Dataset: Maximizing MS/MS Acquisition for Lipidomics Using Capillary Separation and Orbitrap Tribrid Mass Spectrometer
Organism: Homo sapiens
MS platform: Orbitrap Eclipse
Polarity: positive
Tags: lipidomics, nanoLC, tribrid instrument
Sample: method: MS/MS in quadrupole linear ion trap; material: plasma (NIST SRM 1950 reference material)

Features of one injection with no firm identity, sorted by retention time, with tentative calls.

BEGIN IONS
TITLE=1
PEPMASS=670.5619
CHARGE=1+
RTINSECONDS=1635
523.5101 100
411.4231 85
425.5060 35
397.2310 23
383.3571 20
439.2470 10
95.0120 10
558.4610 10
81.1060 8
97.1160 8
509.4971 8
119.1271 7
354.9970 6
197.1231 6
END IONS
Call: Best ion formula, uncertain: C39H76NO7+.

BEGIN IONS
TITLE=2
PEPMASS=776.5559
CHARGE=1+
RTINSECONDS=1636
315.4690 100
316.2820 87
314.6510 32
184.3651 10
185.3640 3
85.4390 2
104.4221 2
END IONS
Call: Best ion formula, uncertain: C45H79NO7P+. This scan alone may not settle the call. Much of the strong signal is not assigned to this ion.

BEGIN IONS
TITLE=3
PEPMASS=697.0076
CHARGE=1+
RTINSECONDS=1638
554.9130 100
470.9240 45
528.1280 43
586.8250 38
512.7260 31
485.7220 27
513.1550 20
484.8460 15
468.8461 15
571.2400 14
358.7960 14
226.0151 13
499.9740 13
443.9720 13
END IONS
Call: Reads as inorganic or metal-containing ion.

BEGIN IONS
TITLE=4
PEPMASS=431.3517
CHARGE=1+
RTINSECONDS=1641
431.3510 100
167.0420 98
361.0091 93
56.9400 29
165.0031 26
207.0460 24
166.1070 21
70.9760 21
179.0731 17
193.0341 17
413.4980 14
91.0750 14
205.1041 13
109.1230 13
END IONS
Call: Unassigned.

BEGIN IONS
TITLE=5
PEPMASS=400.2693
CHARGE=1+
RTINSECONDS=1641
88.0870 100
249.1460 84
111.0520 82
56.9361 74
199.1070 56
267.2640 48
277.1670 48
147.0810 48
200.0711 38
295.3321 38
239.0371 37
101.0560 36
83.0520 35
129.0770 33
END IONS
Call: Best ion formula, uncertain: C21H38NO6+. Much of the strong signal is not assigned to this ion.

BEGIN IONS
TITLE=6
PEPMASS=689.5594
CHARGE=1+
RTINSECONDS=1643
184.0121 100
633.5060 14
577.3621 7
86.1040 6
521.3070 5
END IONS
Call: Best ion formula, uncertain: C38H78N2O6P+.

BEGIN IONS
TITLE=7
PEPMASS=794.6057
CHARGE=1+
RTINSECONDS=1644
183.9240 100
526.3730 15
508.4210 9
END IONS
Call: Best ion formula, uncertain: C46H85NO7P+. Much of the strong signal is not assigned to this ion.

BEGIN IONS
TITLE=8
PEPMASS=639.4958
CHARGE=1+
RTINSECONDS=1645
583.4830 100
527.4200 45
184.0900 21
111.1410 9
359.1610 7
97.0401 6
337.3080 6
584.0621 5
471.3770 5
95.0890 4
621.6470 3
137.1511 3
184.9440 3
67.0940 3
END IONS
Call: Ion formula C39H68NaO5+; adduct and structure open. Another ion of the same compound would help confirm this.

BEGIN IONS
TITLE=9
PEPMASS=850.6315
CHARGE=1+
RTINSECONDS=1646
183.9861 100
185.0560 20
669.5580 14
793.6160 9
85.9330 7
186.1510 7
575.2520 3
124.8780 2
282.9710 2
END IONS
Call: Ion formula C49H89NO8P+; adduct and structure open. This scan alone may not settle the call.

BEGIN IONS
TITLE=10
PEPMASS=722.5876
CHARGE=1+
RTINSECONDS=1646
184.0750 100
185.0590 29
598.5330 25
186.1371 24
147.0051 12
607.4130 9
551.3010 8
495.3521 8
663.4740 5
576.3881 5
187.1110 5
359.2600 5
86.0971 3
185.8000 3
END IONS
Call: Formula candidates: C50H76NO2+, score 0.27.

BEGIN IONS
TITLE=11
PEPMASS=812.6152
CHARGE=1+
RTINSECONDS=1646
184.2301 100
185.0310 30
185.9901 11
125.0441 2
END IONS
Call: Best ion formula, uncertain: C46H87NO8P+. This scan alone may not settle the call. Much of the strong signal is not assigned to this ion.

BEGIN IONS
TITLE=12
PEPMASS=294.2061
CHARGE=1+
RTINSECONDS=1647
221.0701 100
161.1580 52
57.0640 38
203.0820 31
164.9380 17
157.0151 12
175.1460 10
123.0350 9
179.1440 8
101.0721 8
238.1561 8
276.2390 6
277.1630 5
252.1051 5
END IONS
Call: Best ion formula, uncertain: C17H28NO3+. Much of the strong signal is not assigned to this ion.

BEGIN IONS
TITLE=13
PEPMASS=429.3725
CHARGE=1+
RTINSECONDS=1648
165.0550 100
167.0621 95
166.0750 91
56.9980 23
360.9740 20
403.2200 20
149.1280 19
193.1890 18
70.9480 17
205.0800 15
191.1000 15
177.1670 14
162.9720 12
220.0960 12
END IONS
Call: Ion formula C29H49O2+; adduct and structure open. This scan alone may not settle the call. Much of the strong signal is not assigned to this ion.

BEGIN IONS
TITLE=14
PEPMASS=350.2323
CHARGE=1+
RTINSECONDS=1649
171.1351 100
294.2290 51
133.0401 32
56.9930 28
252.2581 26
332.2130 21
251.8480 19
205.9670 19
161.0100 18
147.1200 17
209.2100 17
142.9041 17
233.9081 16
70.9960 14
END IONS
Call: Best ion formula, uncertain: C20H32NO4+. Much of the strong signal is not assigned to this ion.

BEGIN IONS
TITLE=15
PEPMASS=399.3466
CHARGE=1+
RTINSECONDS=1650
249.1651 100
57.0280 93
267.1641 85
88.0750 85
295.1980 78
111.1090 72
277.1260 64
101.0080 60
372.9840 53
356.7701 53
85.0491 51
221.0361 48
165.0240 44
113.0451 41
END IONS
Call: No annotation.

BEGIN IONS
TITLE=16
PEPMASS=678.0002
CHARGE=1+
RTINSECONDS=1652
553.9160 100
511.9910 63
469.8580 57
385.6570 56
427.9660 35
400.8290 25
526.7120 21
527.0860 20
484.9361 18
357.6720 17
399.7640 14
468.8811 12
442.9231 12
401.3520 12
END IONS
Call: Reads as inorganic or metal-containing ion.

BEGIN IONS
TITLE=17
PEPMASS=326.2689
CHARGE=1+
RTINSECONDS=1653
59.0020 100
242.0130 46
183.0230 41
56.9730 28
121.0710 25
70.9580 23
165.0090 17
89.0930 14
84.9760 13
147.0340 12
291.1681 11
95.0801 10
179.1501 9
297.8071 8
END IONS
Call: Best ion formula, uncertain: C19H36NO3+. Much of the strong signal is not assigned to this ion.

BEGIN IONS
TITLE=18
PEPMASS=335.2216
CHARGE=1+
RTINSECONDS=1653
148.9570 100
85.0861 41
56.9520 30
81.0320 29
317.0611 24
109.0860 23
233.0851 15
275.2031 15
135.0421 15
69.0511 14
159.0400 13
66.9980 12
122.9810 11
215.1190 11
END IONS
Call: Best ion formula, uncertain: C20H31O4+.

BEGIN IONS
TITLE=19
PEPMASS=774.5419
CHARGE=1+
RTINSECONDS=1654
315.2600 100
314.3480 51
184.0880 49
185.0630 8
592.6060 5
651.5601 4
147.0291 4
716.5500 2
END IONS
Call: Ion formula C43H78NNaO7P+; adduct and structure open. Another ion of the same compound would help confirm this. Much of the strong signal is not assigned to this ion.

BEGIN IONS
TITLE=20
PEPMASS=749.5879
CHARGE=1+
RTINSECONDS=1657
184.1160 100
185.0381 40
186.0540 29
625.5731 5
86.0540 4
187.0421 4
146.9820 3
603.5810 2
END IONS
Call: Best ion formula, uncertain: C41H83NO8P+. The selected precursor is its M+1 isotope peak.

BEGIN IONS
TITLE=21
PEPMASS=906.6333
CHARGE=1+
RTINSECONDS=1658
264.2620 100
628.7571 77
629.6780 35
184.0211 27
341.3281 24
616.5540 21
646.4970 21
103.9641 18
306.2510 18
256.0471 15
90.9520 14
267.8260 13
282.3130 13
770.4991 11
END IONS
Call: Best ion formula, uncertain: C48H92NO12S+. Much of the strong signal is not assigned to this ion.

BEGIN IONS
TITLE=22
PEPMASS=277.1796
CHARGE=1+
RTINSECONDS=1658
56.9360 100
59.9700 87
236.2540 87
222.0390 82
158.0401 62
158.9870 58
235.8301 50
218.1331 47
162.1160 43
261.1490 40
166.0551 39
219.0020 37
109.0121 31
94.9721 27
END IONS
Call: Best ion formula, uncertain: C17H25O3+. Much of the strong signal is not assigned to this ion.

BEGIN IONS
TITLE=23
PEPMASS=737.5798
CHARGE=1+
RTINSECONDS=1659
184.0890 100
664.4880 21 C35H71NO8P+ (loss of C4H11N)
608.4200 19
184.9510 18
552.2950 12
186.1180 11
495.3950 8
86.0980 7
496.4430 6
551.5250 5
613.5590 4
146.8870 4
607.2971 4
625.5560 3
END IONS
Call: A weak lead: PC 31:0, C39H78NO8P, [M+NH4]+.

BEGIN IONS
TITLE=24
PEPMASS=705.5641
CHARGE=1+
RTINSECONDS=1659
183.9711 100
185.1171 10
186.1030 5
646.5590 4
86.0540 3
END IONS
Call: Best ion formula, uncertain: C41H78NaO7+. Another ion of the same compound would help confirm this. Much of the strong signal is not assigned to this ion.

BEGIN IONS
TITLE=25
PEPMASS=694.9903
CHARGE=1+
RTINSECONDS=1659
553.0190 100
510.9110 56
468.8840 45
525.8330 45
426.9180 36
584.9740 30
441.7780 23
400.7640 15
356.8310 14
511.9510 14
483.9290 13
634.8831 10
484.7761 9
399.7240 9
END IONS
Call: Reads as inorganic or metal-containing ion.

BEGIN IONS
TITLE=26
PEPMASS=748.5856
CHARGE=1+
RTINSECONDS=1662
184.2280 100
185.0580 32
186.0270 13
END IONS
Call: Ion formula C41H83NO8P+; adduct and structure open. This scan alone may not settle the call. Much of the strong signal is not assigned to this ion.

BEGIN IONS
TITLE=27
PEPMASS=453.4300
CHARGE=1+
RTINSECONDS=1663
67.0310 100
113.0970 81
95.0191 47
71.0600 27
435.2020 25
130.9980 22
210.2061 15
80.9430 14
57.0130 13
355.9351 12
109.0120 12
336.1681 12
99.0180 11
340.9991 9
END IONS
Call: No annotation.

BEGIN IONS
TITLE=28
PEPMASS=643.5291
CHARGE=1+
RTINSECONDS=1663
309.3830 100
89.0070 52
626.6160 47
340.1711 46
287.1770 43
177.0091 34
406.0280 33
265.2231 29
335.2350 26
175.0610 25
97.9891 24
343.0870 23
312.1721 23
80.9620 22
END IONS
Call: Best ion formula, uncertain: C41H71O5+. Another ion of the same compound would help confirm this. Much of the strong signal is not assigned to this ion.

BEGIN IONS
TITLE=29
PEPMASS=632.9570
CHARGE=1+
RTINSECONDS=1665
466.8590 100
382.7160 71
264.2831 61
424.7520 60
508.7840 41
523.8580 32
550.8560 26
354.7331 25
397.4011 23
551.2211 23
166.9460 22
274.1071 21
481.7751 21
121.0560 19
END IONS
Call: Reads as inorganic or metal-containing ion.
